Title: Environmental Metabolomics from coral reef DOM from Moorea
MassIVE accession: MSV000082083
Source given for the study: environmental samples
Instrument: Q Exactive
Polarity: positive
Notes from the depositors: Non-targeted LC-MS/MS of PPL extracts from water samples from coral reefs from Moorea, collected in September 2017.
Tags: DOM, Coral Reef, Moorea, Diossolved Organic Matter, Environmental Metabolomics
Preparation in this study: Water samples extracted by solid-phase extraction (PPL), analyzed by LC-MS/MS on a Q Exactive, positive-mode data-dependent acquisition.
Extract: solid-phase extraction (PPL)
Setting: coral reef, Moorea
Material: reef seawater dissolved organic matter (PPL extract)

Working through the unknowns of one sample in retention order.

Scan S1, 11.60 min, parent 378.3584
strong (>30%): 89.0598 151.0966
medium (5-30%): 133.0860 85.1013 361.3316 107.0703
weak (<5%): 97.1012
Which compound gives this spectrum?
[M+NH4]+ of C21H44O4; a weak lead is 2-[2-(2-pentadecoxyethoxy)ethoxy]ethanol, CCCCCCCCCCCCCCCOCCOCCOCCO or something close to it. Likely class: Organooxygen compounds. Estimated probability 0.66.
Assigned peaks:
  m/z 361.3316 C21H45O4+ (NH3 lost)
  m/z 151.0966 C6H15O4+
  m/z 107.0703 C4H11O3+
  m/z 85.1013 C6H13+
Structure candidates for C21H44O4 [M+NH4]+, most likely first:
  0.66 2-[2-(2-pentadecoxyethoxy)ethoxy]ethanol, CCCCCCCCCCCCCCCOCCOCCOCCO
  0.34 something else

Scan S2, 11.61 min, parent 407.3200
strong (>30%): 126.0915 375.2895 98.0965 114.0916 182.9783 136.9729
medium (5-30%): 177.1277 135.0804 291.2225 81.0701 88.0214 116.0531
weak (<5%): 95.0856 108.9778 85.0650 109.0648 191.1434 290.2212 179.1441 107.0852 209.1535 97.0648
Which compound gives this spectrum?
Low-mass fragments fit 135.0804 C9H11O+, 126.0915 C7H12NO+, 114.0916 C6H12NO+, 98.0965 C6H12N+, 81.0701 C6H9+. No formula scored well. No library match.

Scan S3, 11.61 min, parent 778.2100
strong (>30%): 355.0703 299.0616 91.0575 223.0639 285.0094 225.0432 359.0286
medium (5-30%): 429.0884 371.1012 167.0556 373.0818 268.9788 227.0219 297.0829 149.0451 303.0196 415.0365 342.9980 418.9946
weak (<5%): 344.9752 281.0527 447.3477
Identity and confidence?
Likely siloxane background ion. Estimated probability 0.95.

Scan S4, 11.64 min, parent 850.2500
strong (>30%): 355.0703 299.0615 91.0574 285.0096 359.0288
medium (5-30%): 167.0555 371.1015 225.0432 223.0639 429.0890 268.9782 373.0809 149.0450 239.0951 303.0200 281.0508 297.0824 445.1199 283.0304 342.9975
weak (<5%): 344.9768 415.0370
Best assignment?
Likely siloxane background ion. Estimated probability 0.95.

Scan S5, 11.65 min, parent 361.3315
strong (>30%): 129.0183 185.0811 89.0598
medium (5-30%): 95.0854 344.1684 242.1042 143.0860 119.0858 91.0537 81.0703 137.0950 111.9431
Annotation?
The ion is C21H45O4+. This ion alone may not settle the call.

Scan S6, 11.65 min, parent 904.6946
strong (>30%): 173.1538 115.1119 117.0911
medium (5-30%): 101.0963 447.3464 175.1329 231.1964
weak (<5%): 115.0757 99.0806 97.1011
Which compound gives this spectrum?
Best ion formula, uncertain: C46H98NO15+. Likely class: Organooxygen compounds. Estimated probability 0.66.
Assigned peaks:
  m/z 447.3464 C28H47O4+
  m/z 231.1964 C13H27O3+
  m/z 175.1329 C9H19O3+
  m/z 173.1538 C10H21O2+
  m/z 117.0911 C6H13O2+
  m/z 115.1119 C7H15O+
  m/z 101.0963 C6H13O+
Structure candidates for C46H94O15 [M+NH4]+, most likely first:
  0.43 CCCCOCC(C)OCC(C)OCC(C)OCC(C)OCC(C)OCC(C)OCC(C)OCC(C)OCC(C)OCC(C)OCC(C)OCC(C)OCC(C)OCC(C)O
  0.09 CCCCOC(C)COC(C)COC(C)COC(C)COC(C)COC(C)COC(C)COC(C)COC(C)COC(C)COC(C)COC(C)COC(C)COC(C)CO
  0.48 something else

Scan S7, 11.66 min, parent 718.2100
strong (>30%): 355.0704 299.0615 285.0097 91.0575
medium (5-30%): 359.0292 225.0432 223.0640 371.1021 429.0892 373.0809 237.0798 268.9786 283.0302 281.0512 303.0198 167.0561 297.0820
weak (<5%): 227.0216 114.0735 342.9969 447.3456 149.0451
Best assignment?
Likely siloxane background ion. Estimated probability 0.95.

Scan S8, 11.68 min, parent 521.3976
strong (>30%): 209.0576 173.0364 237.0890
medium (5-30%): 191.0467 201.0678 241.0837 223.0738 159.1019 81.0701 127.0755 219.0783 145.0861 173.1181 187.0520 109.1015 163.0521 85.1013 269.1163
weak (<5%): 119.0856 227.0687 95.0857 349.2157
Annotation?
Low-mass fragments fit 173.1181 C9H17O3+, 159.1019 C8H15O3+, 145.0861 C7H13O3+, 127.0755 C7H11O2+, 109.1015 C8H13+, 85.1013 C6H13+, 81.0701 C6H9+. Tentative formulas, best first: C28H58O6P+ 0.46. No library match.

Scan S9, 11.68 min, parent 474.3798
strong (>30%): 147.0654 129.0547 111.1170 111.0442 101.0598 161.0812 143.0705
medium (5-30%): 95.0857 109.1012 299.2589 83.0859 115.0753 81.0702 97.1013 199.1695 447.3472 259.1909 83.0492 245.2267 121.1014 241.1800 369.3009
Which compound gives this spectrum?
Best ion formula, uncertain: C26H52NO6+. Estimated probability 0.51.
Assigned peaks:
  m/z 369.3009 C22H41O4+
  m/z 299.2589 C18H35O3+
  m/z 259.1909 C14H27O4+
  m/z 245.2267 C18H29+
  m/z 241.1800 C14H25O3+
  m/z 199.1695 C12H23O2+
  m/z 161.0812 C7H13O4+
  m/z 147.0654 C6H11O4+
  m/z 143.0705 C7H11O3+
  m/z 129.0547 C6H9O3+
  m/z 121.1014 C9H13+
  m/z 115.0753 C6H11O2+
  m/z 111.1170 C8H15+
  m/z 111.0442 C6H7O2+
  m/z 109.1012 C8H13+
  m/z 101.0598 C5H9O2+
  m/z 97.1013 C7H13+
  m/z 95.0857 C7H11+
  m/z 83.0859 C6H11+
  m/z 83.0492 C5H7O+
  m/z 81.0702 C6H9+

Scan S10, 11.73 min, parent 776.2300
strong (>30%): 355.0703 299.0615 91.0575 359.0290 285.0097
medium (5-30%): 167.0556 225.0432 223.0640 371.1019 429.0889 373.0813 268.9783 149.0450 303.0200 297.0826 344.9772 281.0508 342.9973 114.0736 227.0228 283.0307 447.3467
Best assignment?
Likely siloxane background ion. Estimated probability 0.95.

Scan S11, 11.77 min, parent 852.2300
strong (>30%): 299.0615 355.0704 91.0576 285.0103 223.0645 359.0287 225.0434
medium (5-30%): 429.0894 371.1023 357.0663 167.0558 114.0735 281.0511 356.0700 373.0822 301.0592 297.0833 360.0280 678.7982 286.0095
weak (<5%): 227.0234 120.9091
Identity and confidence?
Likely siloxane background ion. Estimated probability 0.95.

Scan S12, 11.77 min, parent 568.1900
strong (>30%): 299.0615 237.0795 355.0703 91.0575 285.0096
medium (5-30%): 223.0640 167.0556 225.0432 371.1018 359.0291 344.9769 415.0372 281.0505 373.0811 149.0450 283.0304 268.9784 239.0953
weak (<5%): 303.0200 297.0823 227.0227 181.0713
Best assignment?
Likely siloxane background ion. Estimated probability 0.95.

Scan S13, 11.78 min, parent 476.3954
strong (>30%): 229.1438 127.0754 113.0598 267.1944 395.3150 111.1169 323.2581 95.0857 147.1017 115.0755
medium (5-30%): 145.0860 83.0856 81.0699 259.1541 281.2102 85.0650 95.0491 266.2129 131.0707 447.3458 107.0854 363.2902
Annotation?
C26H54NO6+; most likely C26H50O6 as [M+NH4]+. No structure assigned. This scan alone may not settle the call. Estimated probability 0.90.
Assigned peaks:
  m/z 395.3150 C24H43O4+ (C2H11NO2 lost)
  m/z 363.2902 C23H39O3+
  m/z 259.1541 C13H23O5+
  m/z 229.1438 C12H21O4+
  m/z 147.1017 C7H15O3+
  m/z 145.0860 C7H13O3+
  m/z 131.0707 C6H11O3+
  m/z 127.0754 C7H11O2+
  m/z 115.0755 C6H11O2+
  m/z 113.0598 C6H9O2+
  m/z 111.1169 C8H15+
  m/z 107.0854 C8H11+
  m/z 95.0857 C7H11+
  m/z 95.0491 C6H7O+
  m/z 85.0650 C5H9O+
  m/z 83.0856 C6H11+
  m/z 81.0699 C6H9+

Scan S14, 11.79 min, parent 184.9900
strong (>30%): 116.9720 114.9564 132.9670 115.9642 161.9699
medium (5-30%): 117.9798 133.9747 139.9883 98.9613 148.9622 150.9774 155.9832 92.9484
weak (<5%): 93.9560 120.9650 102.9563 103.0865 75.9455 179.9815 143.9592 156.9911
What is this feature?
Likely inorganic or metal-containing ion. Estimated probability 0.80.

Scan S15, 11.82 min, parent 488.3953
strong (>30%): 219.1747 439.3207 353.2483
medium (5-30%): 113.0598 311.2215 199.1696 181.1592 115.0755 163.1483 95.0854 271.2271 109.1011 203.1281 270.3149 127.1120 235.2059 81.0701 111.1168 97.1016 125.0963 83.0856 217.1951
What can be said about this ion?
C27H54NO6+; most likely C27H50O6 as [M+NH4]+. No structure assigned. This scan alone may not settle the call. Estimated probability 0.79.
Assigned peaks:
  m/z 271.2271 C16H31O3+
  m/z 270.3149 C18H40N+
  m/z 235.2059 C16H27O+
  m/z 219.1747 C15H23O+
  m/z 217.1951 C16H25+
  m/z 203.1281 C10H19O4+
  m/z 199.1696 C12H23O2+
  m/z 181.1592 C12H21O+
  m/z 163.1483 C12H19+
  m/z 127.1120 C8H15O+
  m/z 125.0963 C8H13O+
  m/z 115.0755 C6H11O2+
  m/z 113.0598 C6H9O2+
  m/z 111.1168 C8H15+
  m/z 109.1011 C8H13+
  m/z 97.1016 C7H13+
  m/z 95.0854 C7H11+
  m/z 83.0856 C6H11+
  m/z 81.0701 C6H9+
